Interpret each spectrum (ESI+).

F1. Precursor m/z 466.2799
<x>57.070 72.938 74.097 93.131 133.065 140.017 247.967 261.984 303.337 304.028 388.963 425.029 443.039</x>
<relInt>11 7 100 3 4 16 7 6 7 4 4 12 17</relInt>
<ion>"C4H9+" "" "C4H12N+" "" "" "" "" "" "" "" "" "" ""</ion>
Best ion formula, uncertain: C25H40NO7+. This ion alone may not settle the call. Confidence 0.66. Elutes at 463 s.

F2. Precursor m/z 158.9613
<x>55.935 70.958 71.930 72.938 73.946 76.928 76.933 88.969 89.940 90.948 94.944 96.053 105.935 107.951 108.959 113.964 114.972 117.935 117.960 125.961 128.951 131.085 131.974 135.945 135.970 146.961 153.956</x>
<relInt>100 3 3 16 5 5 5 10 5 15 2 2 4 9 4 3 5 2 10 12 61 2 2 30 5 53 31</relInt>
Likely inorganic or metal-containing ion. Confidence 0.80. Elutes at 476 s.

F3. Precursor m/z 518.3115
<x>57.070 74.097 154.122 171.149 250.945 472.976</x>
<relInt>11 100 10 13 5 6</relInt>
Fragments with one fitting formula: 171.149 C9H19N2O+, 74.097 C4H12N+, 57.070 C4H9+. Elutes at 470 s.

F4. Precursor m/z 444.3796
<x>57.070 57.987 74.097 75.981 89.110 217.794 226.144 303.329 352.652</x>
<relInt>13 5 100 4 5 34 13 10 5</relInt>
Fragments with one fitting formula: 74.097 C4H12N+, 57.070 C4H9+. Elutes at 475 s.

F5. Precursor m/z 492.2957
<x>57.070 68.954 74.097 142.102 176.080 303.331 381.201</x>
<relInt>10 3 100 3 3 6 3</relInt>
Tentative formulas, best first: C27H42NO7+, score 0.56. If C27H42NO7+: fragment formulas: 74.097 C4H12N+, 57.070 C4H9+. Elutes at 474 s.

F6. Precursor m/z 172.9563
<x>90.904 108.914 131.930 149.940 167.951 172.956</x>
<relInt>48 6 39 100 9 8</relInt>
Likely inorganic or metal-containing ion. Confidence 0.80. Elutes at 469 s.

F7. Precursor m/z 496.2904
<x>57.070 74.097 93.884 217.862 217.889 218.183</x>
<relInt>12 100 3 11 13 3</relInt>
Fragments with one fitting formula: 74.097 C4H12N+, 57.070 C4H9+. Tentative formulas, best first: C26H42NO8+, score 0.47. Elutes at 469 s.

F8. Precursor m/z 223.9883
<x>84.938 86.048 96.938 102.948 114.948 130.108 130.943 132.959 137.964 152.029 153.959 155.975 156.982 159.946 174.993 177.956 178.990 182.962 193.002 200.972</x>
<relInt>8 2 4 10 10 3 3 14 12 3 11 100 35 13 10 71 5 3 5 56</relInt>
Likely inorganic or metal-containing ion. Confidence 0.80. Elutes at 475 s.

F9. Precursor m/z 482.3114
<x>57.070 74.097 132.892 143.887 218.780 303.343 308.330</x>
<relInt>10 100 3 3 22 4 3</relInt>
Fragments with one fitting formula: 74.097 C4H12N+, 57.070 C4H9+. Tentative formulas, best first: C26H44NO7+, score 0.48. Elutes at 471 s.

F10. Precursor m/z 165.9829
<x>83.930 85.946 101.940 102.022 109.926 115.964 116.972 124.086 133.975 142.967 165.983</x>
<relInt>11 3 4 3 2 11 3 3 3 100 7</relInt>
Likely inorganic or metal-containing ion. Confidence 0.80. Elutes at 476 s.

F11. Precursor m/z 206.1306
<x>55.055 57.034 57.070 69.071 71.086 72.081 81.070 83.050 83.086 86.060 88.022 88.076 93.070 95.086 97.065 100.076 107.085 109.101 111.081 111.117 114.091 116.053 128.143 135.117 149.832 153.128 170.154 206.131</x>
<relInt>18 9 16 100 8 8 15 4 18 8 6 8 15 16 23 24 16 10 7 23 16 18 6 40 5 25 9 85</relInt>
Fragments with one fitting formula: 153.128 C10H17O+, 135.117 C10H15+, 128.143 C8H18N+, 114.091 C6H12NO+, 111.117 C8H15+, 111.081 C7H11O+, 109.101 C8H13+, 107.085 C8H11+, 100.076 C5H10NO+, 97.065 C6H9O+, 95.086 C7H11+, 93.070 C7H9+, 88.076 C4H10NO+, 86.060 C4H8NO+, 83.086 C6H11+, 81.070 C6H9+, 72.081 C4H10N+, 71.086 C5H11+, 57.070 C4H9+, 57.034 C3H5O+. Elutes at 473 s.

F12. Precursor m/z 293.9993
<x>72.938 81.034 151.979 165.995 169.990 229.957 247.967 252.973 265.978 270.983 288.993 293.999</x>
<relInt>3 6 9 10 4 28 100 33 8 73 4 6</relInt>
Likely inorganic or metal-containing ion. Confidence 0.80. Elutes at 464 s.

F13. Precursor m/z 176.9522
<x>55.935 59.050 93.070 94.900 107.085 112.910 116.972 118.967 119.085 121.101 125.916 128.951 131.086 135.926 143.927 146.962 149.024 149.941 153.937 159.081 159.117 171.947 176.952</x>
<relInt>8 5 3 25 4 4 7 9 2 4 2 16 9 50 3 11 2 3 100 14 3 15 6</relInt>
Likely inorganic or metal-containing ion. Confidence 0.80. Elutes at 469 s.

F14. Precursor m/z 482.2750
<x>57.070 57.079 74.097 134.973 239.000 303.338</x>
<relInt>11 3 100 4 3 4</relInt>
Fragments with one fitting formula: 74.097 C4H12N+, 57.070 C4H9+. Elutes at 466 s.

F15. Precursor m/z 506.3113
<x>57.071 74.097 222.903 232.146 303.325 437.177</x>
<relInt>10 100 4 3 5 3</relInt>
<ion>"C4H9+" "C4H12N+" "" "" "" ""</ion>
Best ion formula, uncertain: C28H44NO7+. A better scan would help confirm this. Confidence 0.77. Elutes at 474 s.

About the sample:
Source given for the study: environmental samples
MS platform: Q Exactive
Study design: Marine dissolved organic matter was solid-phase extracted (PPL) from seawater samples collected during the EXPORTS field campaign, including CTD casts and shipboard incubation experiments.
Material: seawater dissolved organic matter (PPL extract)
Setting: shipboard incubation experiment
Method: LC-MS/MS positive mode, Q Exactive
Title: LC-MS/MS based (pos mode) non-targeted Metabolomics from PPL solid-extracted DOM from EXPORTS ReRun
Keywords: dom, EXPORTS, Marine Metabolomics
MassIVE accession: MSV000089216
